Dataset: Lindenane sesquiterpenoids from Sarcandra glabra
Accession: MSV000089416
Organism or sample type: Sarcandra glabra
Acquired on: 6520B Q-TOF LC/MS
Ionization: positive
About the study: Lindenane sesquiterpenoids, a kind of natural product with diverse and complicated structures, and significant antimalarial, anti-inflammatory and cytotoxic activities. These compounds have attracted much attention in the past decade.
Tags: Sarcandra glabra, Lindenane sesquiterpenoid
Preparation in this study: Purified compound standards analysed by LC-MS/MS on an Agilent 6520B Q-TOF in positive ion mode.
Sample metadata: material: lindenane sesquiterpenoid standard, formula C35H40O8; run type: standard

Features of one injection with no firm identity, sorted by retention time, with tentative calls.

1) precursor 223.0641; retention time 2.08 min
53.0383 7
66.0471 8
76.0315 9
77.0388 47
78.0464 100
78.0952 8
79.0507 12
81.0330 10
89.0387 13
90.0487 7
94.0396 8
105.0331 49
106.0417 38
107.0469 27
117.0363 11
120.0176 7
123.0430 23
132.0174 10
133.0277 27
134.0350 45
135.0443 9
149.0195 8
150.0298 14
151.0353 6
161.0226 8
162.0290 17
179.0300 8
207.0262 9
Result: Fragments with one fitting formula: 89.0387 C7H5+, 77.0388 C6H5+, 53.0383 C4H5+. Formula: undetermined. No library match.

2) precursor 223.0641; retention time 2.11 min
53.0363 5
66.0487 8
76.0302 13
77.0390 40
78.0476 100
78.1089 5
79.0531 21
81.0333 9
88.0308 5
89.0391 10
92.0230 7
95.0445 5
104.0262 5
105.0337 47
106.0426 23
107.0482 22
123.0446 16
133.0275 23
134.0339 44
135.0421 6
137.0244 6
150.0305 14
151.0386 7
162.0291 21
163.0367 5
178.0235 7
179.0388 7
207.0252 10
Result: Fragments with one fitting formula: 89.0391 C7H5+, 77.0390 C6H5+. Formula: undetermined. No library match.

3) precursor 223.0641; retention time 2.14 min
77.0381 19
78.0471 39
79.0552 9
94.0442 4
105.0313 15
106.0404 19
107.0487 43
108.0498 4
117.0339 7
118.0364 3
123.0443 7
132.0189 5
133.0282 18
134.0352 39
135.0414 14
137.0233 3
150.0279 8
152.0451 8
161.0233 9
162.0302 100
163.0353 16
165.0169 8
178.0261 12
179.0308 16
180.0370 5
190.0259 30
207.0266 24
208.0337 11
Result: Fragments with one fitting formula: 79.0552 C6H7+, 77.0381 C6H5+. Formula: undetermined. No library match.

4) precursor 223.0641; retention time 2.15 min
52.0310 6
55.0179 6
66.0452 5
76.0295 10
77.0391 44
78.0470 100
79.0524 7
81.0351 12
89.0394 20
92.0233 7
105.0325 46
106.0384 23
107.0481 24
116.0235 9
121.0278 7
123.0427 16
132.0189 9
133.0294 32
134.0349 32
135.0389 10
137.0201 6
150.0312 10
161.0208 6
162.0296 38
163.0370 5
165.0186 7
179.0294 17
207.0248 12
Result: Fragments with one fitting formula: 89.0394 C7H5+, 77.0391 C6H5+, 55.0179 C3H3O+. Formula: undetermined. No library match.

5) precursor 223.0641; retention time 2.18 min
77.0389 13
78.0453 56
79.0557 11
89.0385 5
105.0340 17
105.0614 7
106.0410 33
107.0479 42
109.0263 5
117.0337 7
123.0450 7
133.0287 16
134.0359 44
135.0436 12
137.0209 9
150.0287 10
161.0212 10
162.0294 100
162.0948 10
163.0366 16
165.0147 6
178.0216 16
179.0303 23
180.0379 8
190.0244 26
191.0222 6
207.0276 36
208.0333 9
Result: Fragments with one fitting formula: 89.0385 C7H5+, 77.0389 C6H5+. Formula: undetermined. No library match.

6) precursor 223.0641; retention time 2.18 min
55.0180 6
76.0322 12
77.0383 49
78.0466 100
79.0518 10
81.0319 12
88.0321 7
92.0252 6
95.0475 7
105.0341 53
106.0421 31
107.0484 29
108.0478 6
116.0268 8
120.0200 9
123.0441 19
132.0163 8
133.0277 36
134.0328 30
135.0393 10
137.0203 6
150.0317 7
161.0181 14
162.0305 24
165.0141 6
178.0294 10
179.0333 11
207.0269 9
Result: Fragments with one fitting formula: 77.0383 C6H5+, 55.0180 C3H3O+. Formula: undetermined. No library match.

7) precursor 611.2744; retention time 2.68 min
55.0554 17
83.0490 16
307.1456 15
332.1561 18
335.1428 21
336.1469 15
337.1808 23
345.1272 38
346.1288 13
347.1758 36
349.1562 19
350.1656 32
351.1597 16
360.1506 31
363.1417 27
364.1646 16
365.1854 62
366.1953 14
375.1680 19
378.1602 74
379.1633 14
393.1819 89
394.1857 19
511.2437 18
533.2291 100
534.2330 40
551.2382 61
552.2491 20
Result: Mass differences fit C6H6 to 533.2291. Fragments with one fitting formula: 55.0554 C4H7+. Formula: undetermined. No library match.

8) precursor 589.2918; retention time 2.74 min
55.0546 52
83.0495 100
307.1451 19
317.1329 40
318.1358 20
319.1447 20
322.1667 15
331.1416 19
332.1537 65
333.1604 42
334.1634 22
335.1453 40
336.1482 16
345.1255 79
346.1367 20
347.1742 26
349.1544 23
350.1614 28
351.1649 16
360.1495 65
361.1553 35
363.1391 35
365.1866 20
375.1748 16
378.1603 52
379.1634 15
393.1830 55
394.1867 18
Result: Fragments with one fitting formula: 55.0546 C4H7+. Formula: undetermined. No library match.

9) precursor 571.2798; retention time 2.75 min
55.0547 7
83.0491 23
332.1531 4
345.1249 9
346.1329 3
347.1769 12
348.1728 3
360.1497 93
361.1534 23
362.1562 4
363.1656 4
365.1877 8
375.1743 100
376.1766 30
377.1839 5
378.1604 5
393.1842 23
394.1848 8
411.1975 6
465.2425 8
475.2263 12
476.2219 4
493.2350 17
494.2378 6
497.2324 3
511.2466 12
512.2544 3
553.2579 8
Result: Mass differences fit C6H6 to 493.2350. Fragments with one fitting formula: 55.0547 C4H7+. Tentative formulas, best first: C22H43N4O13+ (93% of fragment height); C34H39N2O6+ (93% of fragment height). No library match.

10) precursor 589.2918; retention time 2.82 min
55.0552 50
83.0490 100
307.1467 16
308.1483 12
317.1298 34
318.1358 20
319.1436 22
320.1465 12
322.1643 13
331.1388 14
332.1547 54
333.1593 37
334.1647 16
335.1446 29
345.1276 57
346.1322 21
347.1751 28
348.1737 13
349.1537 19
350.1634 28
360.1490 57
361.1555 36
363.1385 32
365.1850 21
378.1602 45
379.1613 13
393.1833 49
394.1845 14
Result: Fragments with one fitting formula: 55.0552 C4H7+. Formula: undetermined. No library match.

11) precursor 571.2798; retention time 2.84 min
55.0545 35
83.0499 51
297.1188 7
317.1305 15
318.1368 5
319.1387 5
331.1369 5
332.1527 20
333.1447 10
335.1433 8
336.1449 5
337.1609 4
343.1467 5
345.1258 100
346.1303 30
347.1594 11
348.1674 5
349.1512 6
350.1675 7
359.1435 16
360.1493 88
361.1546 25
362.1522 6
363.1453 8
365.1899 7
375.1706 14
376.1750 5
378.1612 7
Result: Fragments with one fitting formula: 83.0499 C5H7O+, 55.0545 C4H7+. Formula: undetermined. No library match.

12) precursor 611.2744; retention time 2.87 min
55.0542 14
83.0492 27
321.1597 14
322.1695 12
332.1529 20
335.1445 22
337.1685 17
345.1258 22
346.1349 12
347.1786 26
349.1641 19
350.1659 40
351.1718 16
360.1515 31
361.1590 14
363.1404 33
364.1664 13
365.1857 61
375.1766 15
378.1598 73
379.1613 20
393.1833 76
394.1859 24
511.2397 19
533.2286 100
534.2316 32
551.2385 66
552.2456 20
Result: Mass differences fit C6H6 to 533.2286. Fragments with one fitting formula: 55.0542 C4H7+. Formula: undetermined. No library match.

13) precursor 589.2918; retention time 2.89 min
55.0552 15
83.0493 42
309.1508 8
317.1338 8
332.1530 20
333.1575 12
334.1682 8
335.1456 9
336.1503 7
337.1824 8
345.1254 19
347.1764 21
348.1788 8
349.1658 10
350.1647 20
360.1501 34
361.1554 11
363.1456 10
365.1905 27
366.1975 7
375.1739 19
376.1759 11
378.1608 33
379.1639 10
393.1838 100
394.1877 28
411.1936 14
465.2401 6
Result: Fragments with one fitting formula: 55.0552 C4H7+. Formula: undetermined. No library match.

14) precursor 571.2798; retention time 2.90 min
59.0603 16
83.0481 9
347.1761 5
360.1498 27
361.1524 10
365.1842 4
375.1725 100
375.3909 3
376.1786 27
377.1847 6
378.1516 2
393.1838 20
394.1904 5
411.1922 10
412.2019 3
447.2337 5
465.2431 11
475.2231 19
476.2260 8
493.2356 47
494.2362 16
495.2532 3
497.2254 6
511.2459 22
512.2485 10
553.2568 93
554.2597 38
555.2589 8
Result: Mass differences fit C6H6 to 493.2356. Fragments with one fitting formula: 59.0603 C2H7N2+. Formula: undetermined. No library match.

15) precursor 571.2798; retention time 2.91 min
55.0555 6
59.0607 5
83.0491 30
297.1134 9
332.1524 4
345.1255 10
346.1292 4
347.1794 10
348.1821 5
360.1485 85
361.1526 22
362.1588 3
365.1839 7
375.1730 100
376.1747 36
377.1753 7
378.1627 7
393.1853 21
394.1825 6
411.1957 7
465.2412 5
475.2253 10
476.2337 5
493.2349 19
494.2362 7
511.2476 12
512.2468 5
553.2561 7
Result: Mass differences fit C6H6 to 493.2349. Fragments with one fitting formula: 59.0607 C2H7N2+. Formula: undetermined. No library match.

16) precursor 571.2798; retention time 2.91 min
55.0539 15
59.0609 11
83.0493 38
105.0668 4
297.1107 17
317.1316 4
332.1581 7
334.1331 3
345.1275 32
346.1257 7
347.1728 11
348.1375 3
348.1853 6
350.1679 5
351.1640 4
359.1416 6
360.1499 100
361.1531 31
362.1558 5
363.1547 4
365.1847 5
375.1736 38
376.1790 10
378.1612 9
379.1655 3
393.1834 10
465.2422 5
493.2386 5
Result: Fragments with one fitting formula: 59.0609 C2H7N2+, 55.0539 C4H7+. Formula: undetermined. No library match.

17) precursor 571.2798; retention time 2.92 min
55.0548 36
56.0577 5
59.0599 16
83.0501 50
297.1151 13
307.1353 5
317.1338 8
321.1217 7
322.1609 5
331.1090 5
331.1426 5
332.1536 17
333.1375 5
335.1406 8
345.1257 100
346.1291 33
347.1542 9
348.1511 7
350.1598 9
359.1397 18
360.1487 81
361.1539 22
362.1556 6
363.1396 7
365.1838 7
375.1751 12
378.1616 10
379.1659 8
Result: Fragments with one fitting formula: 83.0501 C5H7O+, 59.0599 C2H7N2+, 55.0548 C4H7+. Formula: undetermined. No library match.

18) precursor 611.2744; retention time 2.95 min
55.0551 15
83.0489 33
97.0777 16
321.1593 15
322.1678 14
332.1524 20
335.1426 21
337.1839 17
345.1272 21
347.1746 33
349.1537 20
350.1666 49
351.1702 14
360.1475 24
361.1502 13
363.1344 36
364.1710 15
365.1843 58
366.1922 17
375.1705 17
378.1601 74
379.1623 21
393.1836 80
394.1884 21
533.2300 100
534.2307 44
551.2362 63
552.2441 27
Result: Mass differences fit C6H6 to 533.2300. Fragments with one fitting formula: 55.0551 C4H7+. Formula: undetermined. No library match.

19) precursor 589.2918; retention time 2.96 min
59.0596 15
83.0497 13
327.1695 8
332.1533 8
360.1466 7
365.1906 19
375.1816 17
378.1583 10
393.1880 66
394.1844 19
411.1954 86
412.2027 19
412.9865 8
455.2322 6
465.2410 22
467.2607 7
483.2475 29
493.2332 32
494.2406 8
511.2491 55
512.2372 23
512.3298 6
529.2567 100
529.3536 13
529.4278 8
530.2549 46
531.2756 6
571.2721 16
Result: Fragments with one fitting formula: 83.0497 C5H7O+, 59.0596 C2H7N2+. Formula: undetermined. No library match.
